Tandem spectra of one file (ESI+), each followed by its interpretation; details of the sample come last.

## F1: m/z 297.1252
103.054	12	C8H7+
104.051	5
105.071	6
110.067	12
120.080	100	C8H10N+
121.083	7
130.079	5
133.031	10	C5H9O2S+
136.078	5	C5H14NOS+
137.075	4
140.079	5
147.109	4
150.056	6
151.062	4
157.095	5
170.063	5	C8H12NOS+
175.118	4
197.029	4
201.124	4
209.094	4
236.114	6
256.140	4
Likely formula C14H20N2O3S ([M+H]+, ion C14H21N2O3S+). A better scan would help confirm this. Confidence 0.78. tR 160 s.

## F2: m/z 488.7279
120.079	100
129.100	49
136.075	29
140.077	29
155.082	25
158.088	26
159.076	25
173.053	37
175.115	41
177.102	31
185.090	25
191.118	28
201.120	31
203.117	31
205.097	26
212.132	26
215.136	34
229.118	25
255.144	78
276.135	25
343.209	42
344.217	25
Small ions: 136.075 C8H10NO+. tR 162 s.

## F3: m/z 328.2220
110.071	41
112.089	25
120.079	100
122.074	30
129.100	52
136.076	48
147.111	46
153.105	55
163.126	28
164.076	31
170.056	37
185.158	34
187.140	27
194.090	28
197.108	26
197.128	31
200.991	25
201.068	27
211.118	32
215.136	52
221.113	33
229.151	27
Composition C16H30N3O4+; not identified further. A better scan would help confirm this. Some main peaks are unassigned, so the spectrum may be mixed. tR 164 s.

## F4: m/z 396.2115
101.070	22	C4H9N2O+
102.054	12	C4H8NO2+
110.069	19
120.080	35	C8H10N+
129.100	20
130.082	18
136.073	32
137.078	17
142.120	24
143.118	14	C7H15N2O+
156.075	16	C6H10N3O2+
159.076	16	C6H11N2O3+
165.052	13	C7H7N3O2+•
175.116	17
182.080	21	C9H12NO3+
185.102	12
187.144	100	C9H19N2O2+
233.157	15
237.113	12	C16H15NO+•
272.168	12
283.127	26	C13H19N2O5+
285.184	14
Likely formula C19H29N3O6 ([M+H]+, ion C19H30N3O6+). Class: Polypeptides. A better scan would help confirm this. Confidence 0.87. tR 165 s.
Ranked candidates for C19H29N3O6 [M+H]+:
- 0.06 Thr-Ile-Tyr, CCC(C)C(NC(=O)C(N)C(C)O)C(=O)NC(Cc1ccc(O)cc1)C(=O)O
- 0.06 Thr-Leu-Tyr, CC(C)CC(NC(=O)C(N)C(C)O)C(=O)NC(Cc1ccc(O)cc1)C(=O)O
- 0.88 not listed

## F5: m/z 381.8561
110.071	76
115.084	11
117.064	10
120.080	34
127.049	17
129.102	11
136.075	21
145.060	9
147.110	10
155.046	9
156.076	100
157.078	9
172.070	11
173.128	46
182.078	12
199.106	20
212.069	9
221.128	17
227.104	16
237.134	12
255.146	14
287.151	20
Small ions: 129.102 C6H13N2O+, 127.049 C5H7N2O2+, 120.080 C8H10N+, 117.064 C4H9N2O2+. tR 167 s.

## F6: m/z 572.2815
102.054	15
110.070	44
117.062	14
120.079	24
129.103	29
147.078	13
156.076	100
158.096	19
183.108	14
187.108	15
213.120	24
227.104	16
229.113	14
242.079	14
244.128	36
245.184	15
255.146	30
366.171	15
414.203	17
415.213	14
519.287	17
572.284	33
Small ions: 158.096 C11H12N+, 129.103 C6H13N2O+, 120.079 C8H10N+, 110.070 C5H8N3+, 102.054 C4H8NO2+. tR 167 s.

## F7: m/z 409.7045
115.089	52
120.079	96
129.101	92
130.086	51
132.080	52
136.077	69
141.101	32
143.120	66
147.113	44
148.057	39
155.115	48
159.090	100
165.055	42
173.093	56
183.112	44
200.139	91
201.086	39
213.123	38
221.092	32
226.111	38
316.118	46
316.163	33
Small ions: 159.090 C10H11N2+, 132.080 C9H10N+, 130.086 C6H12NO2+. tR 169 s.

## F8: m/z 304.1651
110.072	31
115.052	12
117.059	8
118.064	10	C8H8N+
119.081	10	C4H11N2O2+
130.065	32	C9H8N+
132.080	50	C9H10N+
136.072	9	C3H10N3O3+
142.065	20	C10H8N+
143.069	17	C7H11O3+
143.111	8
144.080	51	C10H10N+
146.059	52	C9H8NO+
153.021	12
159.090	100	C10H11N2+
160.092	9
170.060	35	C11H8NO+
188.069	81	C11H10NO2+
189.075	8
199.128	12
203.136	8
287.139	9	C16H19N2O3+
[M+H]+ of C16H21N3O3; a weak lead is Val-trp, CC(C)C(N)C(=O)NC(Cc1c[nH]c2ccccc12)C(=O)O or something close to it. A better scan would help confirm this. Confidence 0.60. tR 170 s.
Ranked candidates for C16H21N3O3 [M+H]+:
- 0.12 2-(2-aminopentanoylamino)-3-(1H-indol-3-yl)propanoic acid, CCCC(N)C(=O)NC(Cc1c[nH]c2ccccc12)C(=O)O
- 0.11 Val-trp, CC(C)C(N)C(=O)NC(Cc1c[nH]c2ccccc12)C(=O)O
- 0.10 tryptophylvaline, CC(C)C(NC(=O)C(N)Cc1c[nH]c2ccccc12)C(=O)O
- 0.67 not listed

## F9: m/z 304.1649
98.060	5	C5H8NO+
110.070	8	C5H8N3+
115.054	5	C9H7+
117.055	5
118.065	5	C8H8N+
120.081	5
129.098	9
130.064	30	C9H8N+
132.080	39	C9H10N+
142.065	17	C10H8N+
144.080	39	C10H10N+
145.086	6
146.059	29	C9H8NO+
147.061	5
159.091	100	C10H11N2+
160.094	15
170.059	27	C11H8NO+
171.064	7
188.070	54	C11H10NO2+
189.074	5
205.099	10
287.136	6	C16H19N2O3+
[M+H]+ of C16H21N3O3; a weak lead is Val-trp, CC(C)C(N)C(=O)NC(Cc1c[nH]c2ccccc12)C(=O)O or something close to it. Class: Carboxylic acids and derivatives. Confidence 0.59. tR 172 s.
Ranked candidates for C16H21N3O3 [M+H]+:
- 0.59 Val-trp, CC(C)C(N)C(=O)NC(Cc1c[nH]c2ccccc12)C(=O)O
- 0.07 2-(2-aminopentanoylamino)-3-(1H-indol-3-yl)propanoic acid, CCCC(N)C(=O)NC(Cc1c[nH]c2ccccc12)C(=O)O
- 0.04 tryptophylvaline, CC(C)C(NC(=O)C(N)Cc1c[nH]c2ccccc12)C(=O)O
- 0.30 not listed

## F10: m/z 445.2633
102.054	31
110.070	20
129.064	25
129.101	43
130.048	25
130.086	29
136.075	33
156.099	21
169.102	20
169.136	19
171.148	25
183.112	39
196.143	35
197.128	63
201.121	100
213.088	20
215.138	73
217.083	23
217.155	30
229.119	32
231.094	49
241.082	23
Small ions: 130.086 C6H12NO2+, 110.070 C5H8N3+, 102.054 C4H8NO2+. tR 172 s.

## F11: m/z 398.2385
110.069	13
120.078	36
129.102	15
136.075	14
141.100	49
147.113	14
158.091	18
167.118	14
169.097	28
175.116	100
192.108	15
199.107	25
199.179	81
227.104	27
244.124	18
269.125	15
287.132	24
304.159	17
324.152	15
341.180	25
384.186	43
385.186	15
Small ions: 167.118 C9H15N2O+, 129.102 C6H13N2O+. tR 176 s.

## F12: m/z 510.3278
116.070	13	C5H10NO2+
120.080	33	C8H10N+
121.085	5
129.101	12	C6H13N2O+
159.094	8
169.132	10	C9H17N2O+
171.148	31	C9H19N2O+
173.128	8	C8H17N2O2+
197.128	7	C10H17N2O2+
199.141	27
200.148	8
201.128	6
211.144	6	C11H19N2O2+
213.123	100	C10H17N2O3+
214.126	13
230.115	11	C14H16NO2+
233.160	7	C9H21N4O3+
235.111	5	C17H15O+
244.127	7	C10H18N3O4+
279.125	8
279.170	21	C15H23N2O3+
280.170	5
Ion formula probably C25H44N5O6+. Confidence 0.55. tR 183 s.
Ranked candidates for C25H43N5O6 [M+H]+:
- 0.10 CC(C)C(N)C(=O)NC(C(=O)NC(C(=O)N1CCCC1C(=O)N1CCCC1C(=O)O)C(C)C)C(C)C
- 0.04 CC(C)CC(N)C(=O)NC(C)C(=O)NC(CC(C)C)C(=O)N1CCCC1C(=O)N1CCCC1C(=O)O
- 0.86 not listed

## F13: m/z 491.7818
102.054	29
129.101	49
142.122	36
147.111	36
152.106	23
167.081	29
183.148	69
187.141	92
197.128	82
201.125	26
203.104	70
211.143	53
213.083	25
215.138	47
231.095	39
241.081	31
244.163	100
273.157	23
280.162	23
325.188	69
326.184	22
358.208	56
Small ions: 147.111 C6H15N2O2+, 102.054 C4H8NO2+. tR 184 s.

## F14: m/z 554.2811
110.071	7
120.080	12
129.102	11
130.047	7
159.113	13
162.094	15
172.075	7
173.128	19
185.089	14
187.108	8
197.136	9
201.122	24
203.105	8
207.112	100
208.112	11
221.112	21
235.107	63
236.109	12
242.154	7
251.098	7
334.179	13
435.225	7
Small ions: 129.102 C6H13N2O+, 120.080 C8H10N+. tR 187 s.

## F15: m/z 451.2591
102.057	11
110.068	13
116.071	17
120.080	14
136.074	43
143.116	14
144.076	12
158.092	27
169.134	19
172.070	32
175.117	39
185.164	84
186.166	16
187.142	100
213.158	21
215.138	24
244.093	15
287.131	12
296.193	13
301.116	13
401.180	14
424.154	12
Small ions: 172.070 C6H10N3O3+, 120.080 C8H10N+, 116.071 C5H10NO2+. tR 188 s.

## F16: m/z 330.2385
110.073	6
112.046	9
120.078	10
127.084	6
129.104	11
132.099	14
133.101	6
136.076	8
143.154	6	C8H19N2+
148.036	9
159.090	9	C10H11N2+
167.110	7
171.148	100	C9H19N2O+
172.150	7
173.127	17	C8H17N2O2+
180.012	6
185.165	19	C10H21N2O+
199.142	21	C10H19N2O2+
201.127	8	C14H17O+
217.158	13	C15H21O+
231.168	22	C11H23N2O3+
244.164	7	C11H22N3O3+
Likely formula C16H31N3O4 ([M+H]+, ion C16H32N3O4+). Confidence 0.72. tR 192 s.
Ranked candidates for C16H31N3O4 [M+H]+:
- 0.16 Val-Val-Ile, CCC(C)C(NC(=O)C(NC(=O)C(N)C(C)C)C(C)C)C(=O)O
- 0.04 COC(=O)C(NC(=O)C(NC(=O)C(N)C(C)C)C(C)C)C(C)C
- 0.80 not listed

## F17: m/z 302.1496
110.070	10	C5H8N3+
114.054	8	C5H8NO2+
115.053	6	C9H7+
116.070	5	C5H10NO2+
117.056	6
125.070	4	C6H9N2O+
130.065	19	C9H8N+
131.068	4
132.080	48	C9H10N+
133.082	6
142.065	15	C10H8N+
143.069	3
143.116	5	C7H15N2O+
144.080	12	C10H10N+
158.089	3
159.091	100	C10H11N2+
160.094	12
170.060	24	C11H8NO+
171.065	5
172.076	5	C11H10NO+
181.108	4
285.121	4	C16H17N2O3+
[M+H]+ of C16H19N3O3; probably trp-pro, NC(Cc1c[nH]c2ccccc12)C(=O)N1CCCC1C(=O)O or a near isomer. Class: Carboxylic acids and derivatives. Confidence 0.82. tR 192 s.
Ranked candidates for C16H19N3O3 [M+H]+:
- 0.82 trp-pro, NC(Cc1c[nH]c2ccccc12)C(=O)N1CCCC1C(=O)O
- 0.18 not listed

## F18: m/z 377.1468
110.073	9
120.079	6	C8H10N+
129.101	14	C6H13N2O+
130.066	7
130.086	6	C6H12NO2+
156.073	6
172.086	20	C10H10N3+
180.100	5	C10H14NO2+
186.120	5
198.067	9
198.133	7
200.081	6	C11H10N3O+
201.124	5
215.137	9
216.076	8	C11H10N3O2+
216.137	5	C14H18NO+
235.104	9
243.088	100
244.087	9
244.166	6
359.137	7
377.144	24	precursor
Likely Riboflavin, Cc1cc2nc3c(=O)[nH]c(=O)nc-3n(CC(O)C(O)C(O)CO)c2cc1C (C17H20N4O6, [M+H]+). Confidence 0.75. tR 194 s.
Ranked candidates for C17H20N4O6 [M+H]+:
- 0.75 Riboflavin, Cc1cc2nc3c(=O)[nH]c(=O)nc-3n(CC(O)C(O)C(O)CO)c2cc1C
- 0.06 Cc1cc2nc(-c3nnco3)c(=O)n(CC(O)C(O)C(O)CO)c2cc1C
- 0.05 Cc1cc2nc3[nH]c(=O)n(CC(O)C(O)C(O)CO)c(=O)c3nc2cc1C
- 0.05 Cc1cccc2c1nc1c(=O)n(C)c(=O)nc-1n2CC(O)C(O)C(O)CO
- 0.09 not listed

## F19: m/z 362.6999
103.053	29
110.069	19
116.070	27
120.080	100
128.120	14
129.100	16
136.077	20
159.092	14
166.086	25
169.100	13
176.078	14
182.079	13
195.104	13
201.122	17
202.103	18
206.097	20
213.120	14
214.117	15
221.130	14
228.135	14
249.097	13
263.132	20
Small ions: 120.080 C8H10N+, 116.070 C5H10NO2+, 103.053 C8H7+. tR 195 s.

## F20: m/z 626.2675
120.079	20
126.052	14	C4H6N4O+•
129.101	12	C6H13N2O+
136.075	13	C8H10NO+
182.080	25	C9H12NO3+
183.114	14
189.091	25	C12H13O2+
199.071	15	C8H11N2O4+
201.122	100	C9H17N2O3+
202.126	15
217.084	41	C13H13O3+
229.118	35	C10H17N2O4+
297.106	24	C13H17N2O6+
301.156	15	C22H21O+
330.164	20	C14H24N3O6+
397.206	14
398.152	13
414.975	13
541.012	27
622.032	16
623.030	70
624.039	41
[M+H]+ of C27H39N5O12; a weak lead is CC(C)CC(NC(=O)C(N)CC(=O)O)C(=O)NC(C(=O)NC(CC(=O)O)C(=O)NC(Cc1ccc(O)cc1)C(=O)O)C(C)O or something close to it. Class: Polypeptides. Confidence 0.52. tR 200 s.
Ranked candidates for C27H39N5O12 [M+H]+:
- 0.52 CC(C)CC(NC(=O)C(N)CC(=O)O)C(=O)NC(C(=O)NC(CC(=O)O)C(=O)NC(Cc1ccc(O)cc1)C(=O)O)C(C)O
- 0.48 not listed

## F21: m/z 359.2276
98.025	19
116.070	15	C5H10NO2+
120.080	55	C8H10N+
132.081	22	C9H10N+
132.101	20	C6H14NO2+
136.073	17	C6H8N4+•
138.091	24	C8H12NO+
141.101	91	C7H13N2O+
155.116	91	C8H15N2O+
156.101	57	C8H14NO2+
166.086	38	C9H12NO2+
173.130	12
183.112	49	C9H15N2O2+
187.083	17
200.137	89	C9H18N3O2+
201.122	100	C9H17N2O3+
202.124	19
212.090	22	C10H14NO4+
216.115	12
228.135	26
229.154	13	C11H21N2O3+
255.173	17
[M+H]+ of C16H30N4O5; a weak lead is Asn-Ile-Leu, CCC(C)C(NC(=O)C(N)CC(N)=O)C(=O)NC(CC(C)C)C(=O)O or something close to it. Class: Polypeptides. Confidence 0.51. tR 202 s.

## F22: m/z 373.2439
102.054	23	C4H8NO2+
110.071	25	C5H8N3+
116.071	14	C5H10NO2+
120.081	43	C8H10N+
129.064	26	C5H9N2O2+
129.100	26
132.101	22	C6H14NO2+
141.066	24	C6H9N2O2+
143.119	16
152.107	21	C9H14NO+
169.131	21
170.119	14
196.144	83	C10H18N3O+
197.128	100	C10H17N2O2+
214.153	30	C10H20N3O2+
215.137	55	C10H19N2O3+
224.139	19	C11H18N3O2+
230.137	23	C11H20NO4+
233.163	15	C14H21N2O+
242.152	12	C16H20NO+
245.191	18
355.236	13
Likely formula C17H32N4O5 ([M+H]+, ion C17H33N4O5+). Confidence 0.83. tR 206 s.

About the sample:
The study covers: Homo sapiens, Rattus norvegicus
Acquired on: maXis
Preparation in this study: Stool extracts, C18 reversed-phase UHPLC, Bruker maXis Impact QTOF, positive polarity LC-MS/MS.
Material: stool
Method: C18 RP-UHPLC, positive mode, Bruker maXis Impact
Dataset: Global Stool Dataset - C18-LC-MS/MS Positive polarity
